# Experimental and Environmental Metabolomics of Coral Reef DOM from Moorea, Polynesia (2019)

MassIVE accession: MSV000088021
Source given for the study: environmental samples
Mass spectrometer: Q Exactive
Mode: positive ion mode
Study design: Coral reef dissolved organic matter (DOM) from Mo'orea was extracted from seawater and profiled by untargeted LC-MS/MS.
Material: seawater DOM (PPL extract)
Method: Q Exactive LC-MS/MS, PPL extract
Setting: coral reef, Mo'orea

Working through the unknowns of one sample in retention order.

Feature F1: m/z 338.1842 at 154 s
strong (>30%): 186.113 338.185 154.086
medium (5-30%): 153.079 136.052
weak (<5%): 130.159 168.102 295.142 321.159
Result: By mass alone: 154.086 C8H12NO2+. Tentative formulas, best first: C14H29ClN3O4+ 0.12. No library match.

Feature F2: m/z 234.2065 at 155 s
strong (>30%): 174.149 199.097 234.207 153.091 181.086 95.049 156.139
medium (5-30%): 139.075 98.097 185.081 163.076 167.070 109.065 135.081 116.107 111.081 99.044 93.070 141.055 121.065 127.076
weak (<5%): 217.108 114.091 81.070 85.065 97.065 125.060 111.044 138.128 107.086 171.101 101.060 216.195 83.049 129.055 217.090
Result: Likely formula C12H27NO3 ([M+H]+, ion C12H28NO3+).

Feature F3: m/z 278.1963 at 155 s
strong (>30%): 174.149 [C9H20NO2+] 278.197 [precursor] 156.139 [C9H18NO+]
medium (5-30%): 236.150 [C10H22NO5+ (C3H6 lost)] 98.097 [C6H12N+] 103.039 [C4H7O3+] 207.102 225.112 243.123 243.087 225.077 116.107 [C6H14NO+] 99.044 [C5H7O2+] 179.107 [C11H15O2+ (C2H13NO3 lost)] 165.091 197.081 183.102 [C10H15O3+ (C3H13NO2 lost)] 95.049 [C6H7O+] 114.091 [C6H12NO+]
weak (<5%): 151.075 [C9H11O2+] 218.139 [C10H20NO4+ (C3H8O lost)] 179.071 155.070 183.066 197.117 [C11H17O3+ (C2H11NO2 lost)] 109.065 [C7H9O+] 192.159 161.096 167.070 165.055 137.060 127.076 139.076 181.086 125.060 83.049
Result: Likely formula C13H27NO5 ([M+H]+, ion C13H28NO5+).

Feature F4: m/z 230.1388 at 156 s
strong (>30%): 213.076 195.065 195.102 [C11H15O3+ (H2O + NH3 lost)] 172.133 [C9H18NO2+ (C2H2O2 lost)] 167.070 [C9H11O3+ (C2H9NO lost)] 177.091 [C11H13O2+ (2 H2O + NH3 lost)] 149.096 107.086 [C8H11+] 153.055 [C8H9O3+ (C3H11NO lost)] 177.055
medium (5-30%): 125.060 213.110 153.091 [C9H13O2+ (C2H7NO2 lost)] 135.080 167.107 130.086 133.065 [C9H9O+ (C2H11NO3 lost)] 134.105 135.044 [C8H7O2+ (C3H13NO2 lost)] 130.123 149.060 [C9H9O2+ (C2H11NO2 lost)] 194.126 93.070 [C7H9+] 111.044 [C6H7O2+] 109.065 [C7H9O+] 99.044 [C5H7O2+] 176.115 95.049 [C6H7O+] 121.065 [C8H9O+] 151.076 [C9H11O2+ (C2H9NO2 lost)] 152.080 97.065 [C6H9O+] 107.049 [C7H7O+] 139.075 [C8H11O2+ (C3H9NO2 lost)] 159.080 [C11H11O+ (H9NO3 lost)] 154.086 [C8H12NO2+ (C3H8O2 lost)]
Result: Ion formula C11H20NO4+; adduct and structure open.

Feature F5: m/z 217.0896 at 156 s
strong (>30%): 167.107 109.065 [C7H9O+] 217.089 [precursor] 117.037 [C5H9OS+] 159.048 [C7H11O2S+ (C3H6O lost)] 125.096 [C8H13O+ (C2H4O2S lost)] 95.049 [C6H7O+] 199.078 [C10H15O2S+ (H2O lost)] 149.096 181.086 [C10H13O3+ (H4S lost)] 153.091 [C9H13O2+ (CH4OS lost)]
medium (5-30%): 93.070 [C7H9+] 107.086 [C8H11+] 95.086 [C7H11+] 135.080 131.086 [C10H11+ (H6O3S lost)] 139.075 [C8H11O2+ (C2H6OS lost)] 85.065 [C5H9O+] 181.068 [C10H13OS+ (2 H2O lost)] 111.081 [C7H11O+] 182.090 163.075 [C10H11O2+ (H6OS lost)] 97.065 [C6H9O+] 105.070 [C8H9+] 81.070 [C6H9+] 99.044 [C5H7O2+] 119.086 [C9H11+ (CH6O3S lost)] 133.032 [C5H9O2S+ (C5H8O lost)] 199.096 79.055 [C6H7+] 123.080 77.006 [C2H5OS+] 121.065 [C8H9O+ (C2H8O2S lost)] 139.058 [C8H11S+ (C2H6O3 lost)] 133.101 135.117 [C10H15+ (H2O3S lost)]
Result: Best ion formula, uncertain: C10H17O3S+.

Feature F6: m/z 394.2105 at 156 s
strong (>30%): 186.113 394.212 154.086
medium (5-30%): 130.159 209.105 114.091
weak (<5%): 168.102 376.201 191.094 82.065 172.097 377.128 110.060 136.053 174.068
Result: By mass alone: 154.086 C8H12NO2+, 130.159 C8H20N+, 114.091 C6H12NO+. Tentative formulas, best first: C17H33ClN3O5+ 0.10. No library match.

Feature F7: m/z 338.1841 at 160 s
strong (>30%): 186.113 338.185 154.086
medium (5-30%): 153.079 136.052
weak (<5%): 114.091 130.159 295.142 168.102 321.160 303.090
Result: By mass alone: 154.086 C8H12NO2+. Tentative formulas, best first: C14H29ClN3O4+ 0.11. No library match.

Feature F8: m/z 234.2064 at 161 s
strong (>30%): 174.149 [C9H20NO2+ (C3H8O lost)] 234.206 [precursor] 199.097 153.091 181.086 156.138 [C9H18NO+ (C3H10O2 lost)]
medium (5-30%): 95.049 [C6H7O+] 98.096 [C6H12N+] 139.075 163.075 109.065 [C7H9O+] 135.081 116.107 [C6H14NO+] 185.081 111.080 [C7H11O+] 167.070 99.044 [C5H7O2+]
weak (<5%): 114.091 [C6H12NO+] 93.070 [C7H9+] 121.065 217.107 141.055 127.075 138.128 81.070 125.060 97.065 216.196 107.086
Result: Likely formula C12H27NO3 ([M+H]+, ion C12H28NO3+).

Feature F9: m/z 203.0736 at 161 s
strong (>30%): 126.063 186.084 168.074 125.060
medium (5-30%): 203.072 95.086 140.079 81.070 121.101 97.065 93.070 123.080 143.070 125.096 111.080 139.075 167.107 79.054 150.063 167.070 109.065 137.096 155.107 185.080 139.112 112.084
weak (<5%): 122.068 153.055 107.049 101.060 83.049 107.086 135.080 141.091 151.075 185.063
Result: Ion formula C9H15O3S+; adduct and structure open. May be an in-source fragment. Some main peaks are unassigned, so the spectrum may be mixed.

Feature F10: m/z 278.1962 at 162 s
strong (>30%): 174.149 [C9H20NO2+] 278.198 [precursor] 156.138 [C9H18NO+]
medium (5-30%): 236.150 [C10H22NO5+ (C3H6 lost)] 98.097 [C6H12N+] 103.039 [C4H7O3+] 207.102 243.124 225.113 116.107 [C6H14NO+] 114.091 [C6H12NO+]
weak (<5%): 183.102 [C10H15O3+ (C3H13NO2 lost)] 218.139 179.107 243.087 165.091 99.044 151.076 197.081 192.160 225.077 81.070 155.070 95.049 161.096 138.128 260.130 167.070 179.070 243.068 125.060 169.086 109.065
Result: Likely formula C13H27NO5 ([M+H]+, ion C13H28NO5+).

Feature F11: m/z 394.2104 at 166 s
strong (>30%): 186.113 [C9H16NO3+] 394.211 [precursor] 154.086 [C8H12NO2+]
medium (5-30%): 130.159 [C8H20N+] 209.105 [C9H18KN2O+]
weak (<5%): 168.102 [C9H14NO2+] 235.121 110.060 191.094 82.065
Result: Best ion formula, uncertain: C18H33KN3O4+. Another ion of the same compound would help confirm this.

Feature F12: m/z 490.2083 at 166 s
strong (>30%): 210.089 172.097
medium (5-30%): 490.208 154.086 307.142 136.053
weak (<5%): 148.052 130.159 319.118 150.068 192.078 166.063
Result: By mass alone: 172.097 C8H14NO3+, 154.086 C8H12NO2+. No formula scored well. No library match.

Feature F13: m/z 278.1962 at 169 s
strong (>30%): 174.149 [C9H20NO2+] 278.198 [precursor] 156.138 [C9H18NO+]
medium (5-30%): 98.096 [C6H12N+] 236.149 [C10H22NO5+ (C3H6 lost)] 103.039 [C4H7O3+] 225.112 207.102 116.107 [C6H14NO+] 243.123
weak (<5%): 114.091 [C6H12NO+] 218.138 183.102 179.107 165.091 192.159 151.075 99.044 243.087 179.070 81.070 138.128 95.049 109.065 261.077 197.081 225.076 125.060 169.086 96.081 211.097
Result: Likely formula C13H27NO5 ([M+H]+, ion C13H28NO5+).

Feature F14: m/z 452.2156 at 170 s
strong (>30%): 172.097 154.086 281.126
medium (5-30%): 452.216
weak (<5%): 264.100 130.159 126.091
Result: By mass alone: 172.097 C8H14NO3+, 154.086 C8H12NO2+. Tentative formulas, best first: C23H31N3NaO5+ 0.19. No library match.

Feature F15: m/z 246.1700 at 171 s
strong (>30%): 211.097 193.086 151.075 [C9H11O2+ (C3H13NO2 lost)] 165.091 183.102 [C10H15O3+ (C2H9NO lost)] 229.107 125.060
medium (5-30%): 99.043 169.086 [C9H13O3+ (C3H11NO lost)] 193.122 [C12H17O2+ (2 H2O + NH3 lost)] 123.080 109.063 113.060 [C6H9O2+] 153.055 175.112 [C12H15O+ (H9NO3 lost)] 147.080 [C10H11O+ (C2H13NO3 lost)] 211.129 133.065 [C9H9O+] 197.081 95.048 85.027 97.063 175.075 119.085 [C9H11+] 105.068 137.096 [C9H13O+] 95.084 137.060 101.058 93.068 97.027 141.091 [C8H13O2+] 111.079
weak (<5%): 246.170 [precursor] 111.044 [C6H7O2+] 127.075 [C7H11O2+]
Result: Likely formula C12H20O4 ([M+NH4]+, ion C12H24NO4+).

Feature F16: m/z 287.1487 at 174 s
strong (>30%): 125.060 251.128 [C14H19O4+ (2 H2O lost)] 130.159 209.117 [C12H17O3+ (C2H6O3 lost)]
medium (5-30%): 127.075 [C7H11O2+] 99.044 [C5H7O2+] 233.117 [C14H17O3+ (3 H2O lost)] 101.060 [C5H9O2+] 109.065 [C7H9O+] 205.123 [C13H17O2+ (CH6O4 lost)] 139.075 [C8H11O2+] 95.049 [C6H7O+] 111.080 [C7H11O+] 191.107 [C12H15O2+ (C2H8O4 lost)] 269.139 [C14H21O5+ (H2O lost)] 123.080 97.065 [C6H9O+] 135.080 187.112 [C13H15O+] 95.086 [C7H11+] 173.096 [C12H13O+] 145.101 [C11H13+] 149.096 215.107 [C14H15O2+ (H8O4 lost)] 107.085 [C8H11+] 113.060 [C6H9O2+] 163.075 93.070 [C7H9+] 81.070 [C6H9+] 127.058 141.091 [C8H13O2+] 153.091 [C9H13O2+] 129.055 [C6H9O3+] 131.162 163.112 [C11H15O+] 167.106
Result: Likely formula C14H22O6 ([M+H]+, ion C14H23O6+).
